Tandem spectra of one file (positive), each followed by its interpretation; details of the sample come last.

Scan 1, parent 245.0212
strong (>30%): 147.0440 [C9H7O2+ loss of C2H3KO2] 91.0540 [C7H7+]
medium (5-30%): 119.0490 [C8H7O+] 123.0438 [C7H7O2+] 165.0547 [C9H9O3+ loss of C2HKO]
weak (<5%): 101.0386 [C8H5+]
-> Ion formula probably C11H10KO4+. This ion alone may not settle the call. Estimated probability 0.87. Retention 153 s.

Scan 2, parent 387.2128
strong (>30%): 121.0646 [C8H9O+] 180.1021 [C10H14NO2+]
medium (5-30%): 138.0912 [C8H12NO+] 129.1321
weak (<5%): 151.0375 297.8332
-> Ion C18H31N2O7+, likely [M+NH4]+ of C18H27NO7; structure open. Estimated probability 0.74. Retention 151 s.

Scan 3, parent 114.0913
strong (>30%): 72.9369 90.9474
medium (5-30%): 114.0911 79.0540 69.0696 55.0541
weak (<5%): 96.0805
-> Ion formula C6H12NO+; adduct and structure open. Much of the strong signal is not assigned to this ion. Retention 153 s.

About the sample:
Organism or sample type: Piper
Mass spectrometer: Orbitrap ID-X
Preparation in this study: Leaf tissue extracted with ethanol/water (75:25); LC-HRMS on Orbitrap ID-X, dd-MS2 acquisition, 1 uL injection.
Run details: method: LC-HRMS Orbitrap ID-X, dd-MS2, 1 uL injection; material: leaf; extract: ethanol/water 75:25
Study: Piper Plants LC-HRMS Screening
Repository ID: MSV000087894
